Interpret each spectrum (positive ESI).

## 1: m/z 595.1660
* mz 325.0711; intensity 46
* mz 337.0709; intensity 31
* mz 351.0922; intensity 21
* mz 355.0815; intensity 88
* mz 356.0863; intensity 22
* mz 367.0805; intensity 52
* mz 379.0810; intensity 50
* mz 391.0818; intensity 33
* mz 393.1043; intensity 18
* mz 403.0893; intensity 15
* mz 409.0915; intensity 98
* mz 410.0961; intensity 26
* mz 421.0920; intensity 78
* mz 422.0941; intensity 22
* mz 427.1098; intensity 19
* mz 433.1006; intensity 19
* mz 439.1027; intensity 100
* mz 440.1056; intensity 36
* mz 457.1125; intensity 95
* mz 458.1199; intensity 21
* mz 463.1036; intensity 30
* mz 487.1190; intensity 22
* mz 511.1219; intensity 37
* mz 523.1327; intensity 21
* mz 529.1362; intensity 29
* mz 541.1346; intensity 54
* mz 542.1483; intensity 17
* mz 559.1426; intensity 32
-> Composition C27H31O15+; not identified further. (p = 1.00). Retention 2.3 min.
Peak formulas, by exact mass: 325.0711: C18H13O6+ | 337.0709: C19H13O6+ | 351.0922: C13H19O11+ | 355.0815: C19H15O7+ | 367.0805: C20H15O7+ | 393.1043: C15H21O12+ | 403.0893: C16H19O12+ loss of C11H12O3 | 427.1098: C15H23O14+ loss of C12H8O | 457.1125: C23H21O10+ loss of C4H10O5 | 458.1199: C23H22O10+• | 463.1036: C25H19O9+ loss of C2H12O6 | 511.1219: C26H23O11+ loss of CH8O4 | 529.1362: C26H25O12+ loss of CH6O3 | 541.1346: C27H25O12+ loss of 3 H2O | 559.1426: C27H27O13+ loss of 2 H2O

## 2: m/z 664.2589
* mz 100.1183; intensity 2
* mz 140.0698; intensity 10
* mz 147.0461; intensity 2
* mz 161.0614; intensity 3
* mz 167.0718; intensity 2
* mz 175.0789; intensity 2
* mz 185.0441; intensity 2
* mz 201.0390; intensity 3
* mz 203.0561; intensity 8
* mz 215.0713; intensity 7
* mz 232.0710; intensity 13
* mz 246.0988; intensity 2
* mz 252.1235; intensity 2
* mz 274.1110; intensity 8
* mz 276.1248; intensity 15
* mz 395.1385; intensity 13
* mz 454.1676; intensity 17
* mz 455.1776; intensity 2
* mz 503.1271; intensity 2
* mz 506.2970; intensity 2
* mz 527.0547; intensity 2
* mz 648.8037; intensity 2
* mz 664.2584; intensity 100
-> Ion formula probably C30H43NNaO14+. This ion alone may not settle the call. (p = 0.89). Retention 2.3 min.
Peak formulas, by exact mass: 140.0698: C7H10NO2+ | 185.0441: C8H9O5+ | 201.0390: C8H9O6+ | 203.0561: C8H11O6+ | 215.0713: C13H11O3+ | 232.0710: C11H13NaO4+• | 246.0988: C10H16NO6+ | 252.1235: C13H18NO4+ | 276.1248: C15H18NO4+ | 395.1385: C12H27O14+ | 454.1676: C19H29NNaO10+ | 455.1776: C18H31O13+ | 664.2584: C30H43NNaO14+ precursor

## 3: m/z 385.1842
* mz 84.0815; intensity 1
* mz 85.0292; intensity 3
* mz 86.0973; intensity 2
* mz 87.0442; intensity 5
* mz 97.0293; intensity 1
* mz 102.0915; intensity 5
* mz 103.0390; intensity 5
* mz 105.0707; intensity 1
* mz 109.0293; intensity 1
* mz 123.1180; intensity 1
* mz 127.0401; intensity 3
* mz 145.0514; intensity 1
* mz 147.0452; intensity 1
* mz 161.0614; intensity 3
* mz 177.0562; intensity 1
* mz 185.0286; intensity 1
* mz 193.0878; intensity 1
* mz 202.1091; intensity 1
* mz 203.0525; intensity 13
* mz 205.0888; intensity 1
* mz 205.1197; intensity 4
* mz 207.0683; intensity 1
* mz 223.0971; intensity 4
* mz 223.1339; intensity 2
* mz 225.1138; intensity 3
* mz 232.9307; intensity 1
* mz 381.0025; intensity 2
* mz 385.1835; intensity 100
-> Losses from the precursor: C6H12O6 to 205.1197. Fragments with one fitting formula: 109.0293 C6H5O2+, 105.0707 C8H9+, 103.0390 C4H7O3+, 102.0915 C5H12NO+, 97.0293 C5H5O2+, 87.0442 C4H7O2+, 86.0973 C5H12N+, 85.0292 C4H5O2+, 84.0815 C5H10N+. Commonly read as 86.0973 (leucine or isoleucine immonium), though other structures fit. No confident formula. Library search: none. Retention 2.3 min.

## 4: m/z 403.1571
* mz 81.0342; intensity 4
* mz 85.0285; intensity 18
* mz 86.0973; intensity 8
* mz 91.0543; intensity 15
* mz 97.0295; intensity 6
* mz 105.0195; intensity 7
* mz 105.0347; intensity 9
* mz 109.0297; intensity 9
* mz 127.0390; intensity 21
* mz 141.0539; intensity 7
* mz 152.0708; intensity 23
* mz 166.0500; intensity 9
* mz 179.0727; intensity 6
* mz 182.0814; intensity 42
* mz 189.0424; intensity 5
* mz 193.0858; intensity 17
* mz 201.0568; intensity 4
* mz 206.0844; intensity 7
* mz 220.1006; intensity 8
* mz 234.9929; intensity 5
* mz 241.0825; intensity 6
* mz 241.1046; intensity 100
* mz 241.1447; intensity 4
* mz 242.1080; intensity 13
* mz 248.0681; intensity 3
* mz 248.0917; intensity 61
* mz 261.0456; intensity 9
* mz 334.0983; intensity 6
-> Ion C16H28NaO10+, likely [M+Na]+ of C16H28O10; structure open. (p = 0.81). Retention 2.3 min.
Peak formulas, by exact mass: 81.0342: C5H5O+ | 85.0285: C4H5O2+ | 91.0543: C7H7+ | 127.0390: C6H7O3+ | 141.0539: C7H9O3+ | 193.0858: C11H13O3+ | 241.1046: C10H18NaO5+ loss of C6H10O5

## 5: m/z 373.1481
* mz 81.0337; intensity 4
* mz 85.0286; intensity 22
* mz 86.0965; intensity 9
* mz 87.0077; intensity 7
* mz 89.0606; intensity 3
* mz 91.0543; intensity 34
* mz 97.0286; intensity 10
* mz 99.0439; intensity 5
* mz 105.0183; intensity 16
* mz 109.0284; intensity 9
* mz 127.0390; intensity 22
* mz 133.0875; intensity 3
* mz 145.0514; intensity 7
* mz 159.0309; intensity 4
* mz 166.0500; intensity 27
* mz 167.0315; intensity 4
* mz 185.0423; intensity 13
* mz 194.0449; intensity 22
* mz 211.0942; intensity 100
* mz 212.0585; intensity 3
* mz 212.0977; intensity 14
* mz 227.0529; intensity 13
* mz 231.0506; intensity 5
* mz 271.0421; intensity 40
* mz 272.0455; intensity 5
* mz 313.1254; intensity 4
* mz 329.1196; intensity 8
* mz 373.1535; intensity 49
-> Ion formula probably C15H26NaO9+. This ion alone may not settle the call. (p = 0.63). Retention 2.3 min.
Peak formulas, by exact mass: 81.0337: C5H5O+ | 85.0286: C4H5O2+ | 87.0077: C3H3O3+ | 91.0543: C7H7+ | 97.0286: C5H5O2+ | 99.0439: C5H7O2+ | 105.0183: C3H5O4+ | 109.0284: C6H5O2+ | 127.0390: C6H7O3+ | 167.0315: C6H8NaO4+ | 185.0423: C6H10NaO5+ loss of C9H16O4 | 211.0942: C9H16NaO4+ loss of C6H10O5 | 227.0529: C8H12NaO6+ loss of C7H14O3 | 231.0506: C9H11O7+ loss of C6H15NaO2 | 271.0421: C9H12NaO8+ loss of C6H14O | 329.1196: C13H22NaO8+ loss of C2H4O

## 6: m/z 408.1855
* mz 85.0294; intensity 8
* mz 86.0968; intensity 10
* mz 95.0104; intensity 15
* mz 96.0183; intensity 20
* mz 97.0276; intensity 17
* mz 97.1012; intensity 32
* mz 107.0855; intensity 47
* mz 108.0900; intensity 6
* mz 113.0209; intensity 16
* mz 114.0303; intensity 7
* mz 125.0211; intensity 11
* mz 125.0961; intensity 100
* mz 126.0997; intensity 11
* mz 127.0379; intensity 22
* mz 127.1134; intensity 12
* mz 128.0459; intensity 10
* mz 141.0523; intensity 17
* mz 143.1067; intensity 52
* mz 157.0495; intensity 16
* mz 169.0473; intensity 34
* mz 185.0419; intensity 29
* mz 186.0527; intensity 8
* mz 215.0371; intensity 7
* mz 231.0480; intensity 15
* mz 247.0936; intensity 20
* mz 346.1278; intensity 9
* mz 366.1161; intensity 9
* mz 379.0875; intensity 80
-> Fragments with one fitting formula: 107.0855 C8H11+, 97.1012 C7H13+, 96.0183 C3H2N3O+, 86.0968 C5H12N+, 85.0294 C4H5O2+. No confident formula. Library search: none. Retention 2.3 min.

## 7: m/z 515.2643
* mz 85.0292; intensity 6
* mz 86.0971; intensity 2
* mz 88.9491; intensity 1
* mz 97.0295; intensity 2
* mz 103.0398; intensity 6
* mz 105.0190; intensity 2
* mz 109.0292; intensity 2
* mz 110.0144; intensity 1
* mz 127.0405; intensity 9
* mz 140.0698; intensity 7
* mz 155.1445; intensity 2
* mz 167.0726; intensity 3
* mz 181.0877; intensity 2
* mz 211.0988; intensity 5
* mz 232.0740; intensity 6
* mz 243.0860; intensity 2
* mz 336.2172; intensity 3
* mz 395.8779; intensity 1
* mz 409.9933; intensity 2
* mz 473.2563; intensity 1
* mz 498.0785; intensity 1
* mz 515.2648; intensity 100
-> Ion formula probably C28H36N4NaO4+. This ion alone may not settle the call. (p = 0.89). Retention 2.3 min.
Peak formulas, by exact mass: 85.0292: C4H5O2+ | 86.0971: C5H12N+ | 103.0398: C4H7O3+ | 109.0292: C6H5O2+ | 140.0698: C7H10NO2+ | 167.0726: C12H9N+• | 181.0877: C13H11N+• | 211.0988: C12H11N4+ | 232.0740: C14H11NNaO+ | 243.0860: C10H12N4NaO2+ | 336.2172: C19H30NO4+ loss of C9H6N3Na | 473.2563: C28H33N4O3+ loss of H3NaO | 515.2648: C28H36N4NaO4+ precursor

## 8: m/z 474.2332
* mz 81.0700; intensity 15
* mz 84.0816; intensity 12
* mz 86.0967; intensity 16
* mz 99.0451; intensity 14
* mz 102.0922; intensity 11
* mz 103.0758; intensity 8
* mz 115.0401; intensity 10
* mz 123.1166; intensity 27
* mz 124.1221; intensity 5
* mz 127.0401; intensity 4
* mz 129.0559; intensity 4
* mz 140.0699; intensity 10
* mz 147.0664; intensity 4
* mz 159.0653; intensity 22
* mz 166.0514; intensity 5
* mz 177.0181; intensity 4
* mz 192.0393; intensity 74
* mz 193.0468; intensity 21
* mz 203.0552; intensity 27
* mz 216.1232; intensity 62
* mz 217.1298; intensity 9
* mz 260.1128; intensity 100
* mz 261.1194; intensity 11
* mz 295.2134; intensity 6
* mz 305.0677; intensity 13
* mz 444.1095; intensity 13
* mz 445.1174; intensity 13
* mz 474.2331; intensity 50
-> Fragments with one fitting formula: 123.1166 C9H15+, 103.0758 C5H11O2+, 102.0922 C5H12NO+, 99.0451 C5H7O2+, 86.0967 C5H12N+, 84.0816 C5H10N+, 81.0700 C6H9+. Commonly read as 86.0967 (leucine or isoleucine immonium), though other structures fit. No confident formula. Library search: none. Retention 2.3 min.

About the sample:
Organism or sample type: Zea mays with Bacillus subtilis
MS platform: Q-Exactive
Preparation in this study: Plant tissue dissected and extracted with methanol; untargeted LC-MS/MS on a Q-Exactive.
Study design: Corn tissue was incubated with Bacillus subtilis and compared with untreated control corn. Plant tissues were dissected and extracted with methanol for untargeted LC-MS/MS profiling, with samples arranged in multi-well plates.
Extract: methanol
Material: corn plant tissue
Treatment: Bacillus subtilis inoculation
Title: Corn-Bacillus Interaction V
Repository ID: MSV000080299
